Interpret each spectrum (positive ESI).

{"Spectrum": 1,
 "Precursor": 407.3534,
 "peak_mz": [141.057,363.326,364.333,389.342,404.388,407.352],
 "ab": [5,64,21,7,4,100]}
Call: Neutral losses: H2O to 389.342. Candidate ion formulas, none certain: C26H47O3+ (score 0.82, explains 78%). Assuming C26H47O3+: fragments: 389.342 C26H45O2+, 363.326 C24H43O2+. Elutes at 582 s.

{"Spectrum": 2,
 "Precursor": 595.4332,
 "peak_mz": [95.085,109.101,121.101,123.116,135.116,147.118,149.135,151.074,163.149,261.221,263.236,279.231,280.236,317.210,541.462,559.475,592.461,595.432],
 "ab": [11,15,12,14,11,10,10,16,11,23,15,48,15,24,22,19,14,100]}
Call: By mass alone: 163.149 C12H19+, 109.101 C8H13+, 95.085 C7H11+. Elutes at 584 s.

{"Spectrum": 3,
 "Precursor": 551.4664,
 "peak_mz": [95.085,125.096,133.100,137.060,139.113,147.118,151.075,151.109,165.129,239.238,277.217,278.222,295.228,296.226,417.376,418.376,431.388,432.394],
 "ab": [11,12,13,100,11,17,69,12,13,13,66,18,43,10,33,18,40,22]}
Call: No confident match or formula. Elutes at 588 s.

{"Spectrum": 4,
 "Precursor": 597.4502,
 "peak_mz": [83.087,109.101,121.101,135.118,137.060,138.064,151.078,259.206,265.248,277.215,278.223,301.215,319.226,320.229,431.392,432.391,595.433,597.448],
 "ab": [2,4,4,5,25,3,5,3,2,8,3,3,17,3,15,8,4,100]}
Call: By mass alone: 121.101 C9H13+, 109.101 C8H13+. Elutes at 595 s.

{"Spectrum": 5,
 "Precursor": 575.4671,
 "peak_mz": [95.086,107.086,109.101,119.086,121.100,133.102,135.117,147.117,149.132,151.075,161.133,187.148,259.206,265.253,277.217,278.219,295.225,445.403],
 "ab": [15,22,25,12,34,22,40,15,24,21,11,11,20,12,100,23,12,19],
 "annotation": ["C7H11+","C8H11+","C8H13+","C9H11+","C9H13+","C10H13+","C10H15+","C11H15+","C11H17+","C9H11O2+","C12H17+","C14H19+","C18H27O+","C18H33O+","C18H29O2+","","","C30H53O2+ (loss of C6H10O3)"]}
Call: Ion formula probably C36H63O5+. Elutes at 603 s.

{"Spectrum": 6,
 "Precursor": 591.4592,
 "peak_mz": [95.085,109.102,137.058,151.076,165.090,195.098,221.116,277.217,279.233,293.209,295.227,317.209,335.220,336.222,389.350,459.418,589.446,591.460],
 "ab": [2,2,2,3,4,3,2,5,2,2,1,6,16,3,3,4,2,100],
 "annotation": ["C7H11+","C8H13+","C6H10NaO2+","C9H11O2+","","","C11H18NaO3+","C18H29O2+","","C16H30NaO3+","C18H31O3+","C18H30NaO3+","C18H32NaO4+","","","C29H56NaO2+ (loss of C5H8O4)","","C34H64NaO6+ (precursor)"]}
Call: Ion formula probably C34H64NaO6+. Elutes at 605 s.

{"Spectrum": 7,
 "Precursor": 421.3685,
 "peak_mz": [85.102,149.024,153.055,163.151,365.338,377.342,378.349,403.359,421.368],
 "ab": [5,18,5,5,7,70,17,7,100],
 "annotation": ["C6H13+","","C8H9O3+","","","C25H45O2+ (loss of C2H4O)","","","C27H49O3+ (precursor)"]}
Call: Ion formula probably C27H49O3+. Elutes at 607 s.

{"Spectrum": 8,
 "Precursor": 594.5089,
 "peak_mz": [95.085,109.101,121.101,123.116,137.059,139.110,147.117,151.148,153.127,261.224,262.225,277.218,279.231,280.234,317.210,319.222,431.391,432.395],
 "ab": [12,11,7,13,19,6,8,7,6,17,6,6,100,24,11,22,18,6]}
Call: Ion C36H68NO5+, likely [M+NH4]+ of C36H64O5; structure open. Elutes at 617 s.

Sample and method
Source given for the study: food metagenome
MS platform: maXis
Study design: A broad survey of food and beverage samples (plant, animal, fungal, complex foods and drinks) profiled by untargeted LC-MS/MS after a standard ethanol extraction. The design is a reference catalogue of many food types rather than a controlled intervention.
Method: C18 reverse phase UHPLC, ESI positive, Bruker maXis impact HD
Extract: ethanol-water (19:1)
Food category: food_source_plant
Material: Quinoa_raw
Setting: solid material, frozen
Data set: GFOP - Food - Beverage - Data set 1
Repository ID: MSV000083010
